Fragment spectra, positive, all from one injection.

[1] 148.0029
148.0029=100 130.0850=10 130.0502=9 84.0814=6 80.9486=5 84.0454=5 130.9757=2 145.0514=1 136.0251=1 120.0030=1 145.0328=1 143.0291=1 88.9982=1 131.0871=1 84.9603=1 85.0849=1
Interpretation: Ion formula probably C2H7NNaO3S+. Another ion of the same compound would help confirm this. tR 0.3 min.

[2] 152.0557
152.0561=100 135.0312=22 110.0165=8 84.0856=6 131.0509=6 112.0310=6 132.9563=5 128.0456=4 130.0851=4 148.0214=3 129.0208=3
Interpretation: Ion formula C5H6N5O+; adduct and structure open. A better scan would help confirm this. tR 0.7 min.

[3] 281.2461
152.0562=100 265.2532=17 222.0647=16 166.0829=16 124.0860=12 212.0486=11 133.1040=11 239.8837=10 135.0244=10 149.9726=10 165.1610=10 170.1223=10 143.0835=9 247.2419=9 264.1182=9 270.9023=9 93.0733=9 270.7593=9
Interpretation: Ion formula probably C18H33O2+. A better scan would help confirm this. Some main peaks are unassigned, so the spectrum may be mixed. tR 1.2 min.

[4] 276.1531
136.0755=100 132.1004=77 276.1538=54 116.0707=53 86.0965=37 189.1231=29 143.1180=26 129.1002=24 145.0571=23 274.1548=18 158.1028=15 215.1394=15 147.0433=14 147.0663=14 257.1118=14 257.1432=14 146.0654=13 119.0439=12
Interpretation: Ion formula probably C11H22N3O5+. A better scan would help confirm this. tR 1.7 min.
Annotated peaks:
- 276.1538 = precursor
- 215.1394 = C10H19N2O3+
- 189.1231 = C8H17N2O3+
- 147.0433 = C9H7O2+
- 143.1180 = C7H15N2O+
- 136.0755 = C8H10NO+
- 132.1004 = C6H14NO2+
- 129.1002 = C6H13N2O+
- 119.0439 = C3H7N2O3+
- 116.0707 = C5H10NO2+
- 86.0965 = C5H12N+
Ranked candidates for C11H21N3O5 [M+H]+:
- Ser-Gly-Ile, CCC(C)C(NC(=O)CNC(=O)C(N)CO)C(=O)O: 0.07
- Ser-Gly-Leu, CC(C)CC(NC(=O)CNC(=O)C(N)CO)C(=O)O: 0.05
- none of these: 0.88

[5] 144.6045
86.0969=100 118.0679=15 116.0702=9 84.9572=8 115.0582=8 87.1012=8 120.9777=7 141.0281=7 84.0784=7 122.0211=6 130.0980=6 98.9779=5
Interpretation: No confident match or formula. tR 1.8 min.

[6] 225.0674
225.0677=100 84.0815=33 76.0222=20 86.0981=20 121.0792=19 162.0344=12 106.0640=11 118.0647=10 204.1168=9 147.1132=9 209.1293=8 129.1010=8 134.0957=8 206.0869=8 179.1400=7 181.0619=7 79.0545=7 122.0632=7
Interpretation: By mass alone: 118.0647 C8H8N+, 79.0545 C6H7+. tR 2.0 min.

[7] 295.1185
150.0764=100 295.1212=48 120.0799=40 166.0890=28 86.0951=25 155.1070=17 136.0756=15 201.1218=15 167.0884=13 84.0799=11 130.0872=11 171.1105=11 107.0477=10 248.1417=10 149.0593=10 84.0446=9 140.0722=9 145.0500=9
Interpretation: By mass alone: 86.0951 C5H12N+, 84.0799 C5H10N+, 84.0446 C4H6NO+. Possible markers: 86.0951 (leucine or isoleucine immonium). tR 2.0 min.

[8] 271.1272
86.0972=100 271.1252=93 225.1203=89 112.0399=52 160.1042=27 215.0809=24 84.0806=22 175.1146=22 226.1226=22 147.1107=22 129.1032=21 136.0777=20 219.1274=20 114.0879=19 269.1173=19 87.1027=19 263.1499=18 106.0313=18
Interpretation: Neutral losses: CH2O2 to 225.1203. By mass alone: 147.1107 C6H15N2O2+, 112.0399 C5H6NO2+, 86.0972 C5H12N+, 84.0806 C5H10N+. Possible markers: 86.0972 (leucine or isoleucine immonium), 84.0806 (lysine or pipecolate immonium). Formula candidates: C12H19N2O5+ (score 0.28, explains 48%). tR 2.1 min.

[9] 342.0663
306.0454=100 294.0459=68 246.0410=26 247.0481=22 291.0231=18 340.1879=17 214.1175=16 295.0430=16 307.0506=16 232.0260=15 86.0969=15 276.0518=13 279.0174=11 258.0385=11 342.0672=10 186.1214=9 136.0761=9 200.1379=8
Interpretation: Neutral losses: 2 H2O to 306.0454. By mass alone: 86.0969 C5H12N+. Formula candidates: C14H17ClN3O3S+ (score 0.43, explains 84%). tR 2.2 min.

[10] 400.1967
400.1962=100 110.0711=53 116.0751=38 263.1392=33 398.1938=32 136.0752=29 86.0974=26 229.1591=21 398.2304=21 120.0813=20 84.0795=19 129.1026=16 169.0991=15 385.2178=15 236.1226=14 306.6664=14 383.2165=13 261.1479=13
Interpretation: By mass alone: 86.0974 C5H12N+, 84.0795 C5H10N+. Possible markers: 86.0974 (leucine or isoleucine immonium), 84.0795 (lysine or pipecolate immonium). tR 2.5 min.

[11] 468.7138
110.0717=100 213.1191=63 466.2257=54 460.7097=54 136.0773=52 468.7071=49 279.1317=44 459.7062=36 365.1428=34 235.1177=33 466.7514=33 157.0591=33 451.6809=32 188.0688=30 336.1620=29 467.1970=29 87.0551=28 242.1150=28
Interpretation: By mass alone: 87.0551 C3H7N2O+. tR 2.5 min.

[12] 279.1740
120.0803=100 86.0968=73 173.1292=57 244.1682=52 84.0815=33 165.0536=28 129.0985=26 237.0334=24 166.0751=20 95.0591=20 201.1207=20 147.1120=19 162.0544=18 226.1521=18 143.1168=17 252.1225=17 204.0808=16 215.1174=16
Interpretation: By mass alone: 86.0968 C5H12N+, 84.0815 C5H10N+. Possible markers: 86.0968 (leucine or isoleucine immonium), 84.0815 (lysine or pipecolate immonium). tR 2.5 min.

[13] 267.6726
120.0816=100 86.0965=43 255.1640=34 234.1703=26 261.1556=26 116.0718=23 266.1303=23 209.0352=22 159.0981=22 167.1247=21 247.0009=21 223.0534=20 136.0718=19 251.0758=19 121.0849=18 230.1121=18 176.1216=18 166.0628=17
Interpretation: Unassigned. tR 2.5 min.

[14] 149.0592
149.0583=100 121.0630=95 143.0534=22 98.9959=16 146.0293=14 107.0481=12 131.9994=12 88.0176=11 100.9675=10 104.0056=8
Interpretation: Ion formula probably C9H9O2+. tR 2.5 min.
Annotated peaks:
- 149.0583 = precursor
- 121.0630 = C8H9O+
- 107.0481 = C7H7O+
Ranked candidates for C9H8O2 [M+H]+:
- 2-(3-methoxyphenyl)ethenone, COc1cccc(C=C=O)c1: 0.12
- none of these: 0.88

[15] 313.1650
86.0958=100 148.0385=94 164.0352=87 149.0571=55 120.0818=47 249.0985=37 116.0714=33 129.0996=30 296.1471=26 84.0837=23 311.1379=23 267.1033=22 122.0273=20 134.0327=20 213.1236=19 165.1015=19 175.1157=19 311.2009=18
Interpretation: By mass alone: 116.0714 C5H10NO2+, 86.0958 C5H12N+. Possible markers: 86.0958 (leucine or isoleucine immonium). Formula candidates: C17H21N4O2+ (score 0.26, explains 63%). tR 2.6 min.

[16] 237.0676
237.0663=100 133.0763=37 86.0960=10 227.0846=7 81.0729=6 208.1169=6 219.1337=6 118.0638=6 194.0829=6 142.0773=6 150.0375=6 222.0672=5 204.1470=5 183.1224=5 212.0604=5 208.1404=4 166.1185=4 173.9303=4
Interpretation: Ion formula probably C11H13N2O2S+. A better scan would help confirm this. tR 2.7 min.

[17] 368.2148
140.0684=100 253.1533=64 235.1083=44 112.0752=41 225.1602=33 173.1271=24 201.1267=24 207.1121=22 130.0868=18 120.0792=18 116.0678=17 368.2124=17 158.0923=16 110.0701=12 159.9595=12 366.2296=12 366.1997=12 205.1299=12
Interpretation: Ion C18H30N3O5+, likely [M+H]+ of C18H29N3O5; structure open. A better scan would help confirm this. tR 2.8 min.
Annotated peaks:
- 368.2124 = precursor
- 253.1533 = C13H21N2O3+
- 207.1121 = C11H15N2O2+
- 201.1267 = C14H17O+
- 173.1271 = C8H17N2O2+
- 158.0923 = C6H12N3O2+
- 140.0684 = C7H10NO2+
- 130.0868 = C6H12NO2+
- 120.0792 = C8H10N+
- 112.0752 = C6H10NO+
- 110.0701 = C5H8N3+

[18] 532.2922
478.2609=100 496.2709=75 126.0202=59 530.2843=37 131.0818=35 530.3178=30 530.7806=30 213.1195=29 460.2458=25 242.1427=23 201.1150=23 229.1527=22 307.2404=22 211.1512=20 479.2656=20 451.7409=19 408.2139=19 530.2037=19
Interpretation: Ion formula probably C26H46NO8S+. Another ion of the same compound would help confirm this. tR 2.8 min.
Annotated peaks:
- 496.2709 = C26H42NO6S+
- 478.2609 = C26H40NO5S+
- 211.1512 = C13H23S+
- 126.0202 = C2H8NO3S+

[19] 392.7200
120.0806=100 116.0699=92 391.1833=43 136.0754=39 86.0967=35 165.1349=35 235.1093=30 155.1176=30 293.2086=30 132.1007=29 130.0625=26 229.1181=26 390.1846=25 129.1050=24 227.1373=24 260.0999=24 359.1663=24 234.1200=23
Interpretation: By mass alone: 120.0806 C8H10N+, 116.0699 C5H10NO2+, 86.0967 C5H12N+. Possible markers: 120.0806 (phenylalanine immonium), 86.0967 (leucine or isoleucine immonium). tR 3.0 min.

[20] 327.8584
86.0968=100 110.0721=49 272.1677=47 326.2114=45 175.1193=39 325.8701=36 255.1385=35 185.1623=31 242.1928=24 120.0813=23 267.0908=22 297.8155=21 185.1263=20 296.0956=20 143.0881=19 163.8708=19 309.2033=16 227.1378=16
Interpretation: By mass alone: 86.0968 C5H12N+. Possible markers: 86.0968 (leucine or isoleucine immonium). tR 3.1 min.

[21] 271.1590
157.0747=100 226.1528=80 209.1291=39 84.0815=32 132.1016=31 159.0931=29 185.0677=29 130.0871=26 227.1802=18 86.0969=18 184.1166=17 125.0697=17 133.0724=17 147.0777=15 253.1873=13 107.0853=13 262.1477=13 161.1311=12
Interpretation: By mass alone: 107.0853 C8H11+, 86.0969 C5H12N+, 84.0815 C5H10N+. Possible markers: 86.0969 (leucine or isoleucine immonium), 84.0815 (lysine or pipecolate immonium). tR 3.3 min.

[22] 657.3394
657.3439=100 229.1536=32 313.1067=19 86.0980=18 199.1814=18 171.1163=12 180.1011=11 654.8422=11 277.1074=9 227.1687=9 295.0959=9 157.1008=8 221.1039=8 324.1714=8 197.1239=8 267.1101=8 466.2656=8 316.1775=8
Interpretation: By mass alone: 171.1163 C13H15+, 157.1008 C12H13+. tR 3.3 min.

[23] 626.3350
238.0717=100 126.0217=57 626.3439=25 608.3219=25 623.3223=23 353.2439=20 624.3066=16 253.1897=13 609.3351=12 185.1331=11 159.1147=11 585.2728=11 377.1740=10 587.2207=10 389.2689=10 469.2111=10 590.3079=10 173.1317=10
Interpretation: Neutral losses: H2O to 608.3219. tR 4.9 min.

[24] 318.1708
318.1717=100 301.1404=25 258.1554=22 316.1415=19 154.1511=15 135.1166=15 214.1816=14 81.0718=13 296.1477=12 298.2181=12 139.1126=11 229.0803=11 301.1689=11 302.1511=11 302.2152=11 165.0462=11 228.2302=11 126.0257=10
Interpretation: Ion formula probably C18H24NO4+. Some main peaks are unassigned, so the spectrum may be mixed. tR 4.9 min.

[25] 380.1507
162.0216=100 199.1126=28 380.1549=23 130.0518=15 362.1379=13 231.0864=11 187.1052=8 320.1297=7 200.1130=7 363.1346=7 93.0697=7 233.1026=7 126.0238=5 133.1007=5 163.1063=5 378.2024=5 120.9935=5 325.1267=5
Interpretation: Neutral losses: H2O to 362.1379. By mass alone: 133.1007 C10H13+, 93.0697 C7H9+. tR 4.9 min.

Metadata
Source: Mus musculus
Instrument: maXis
Preparation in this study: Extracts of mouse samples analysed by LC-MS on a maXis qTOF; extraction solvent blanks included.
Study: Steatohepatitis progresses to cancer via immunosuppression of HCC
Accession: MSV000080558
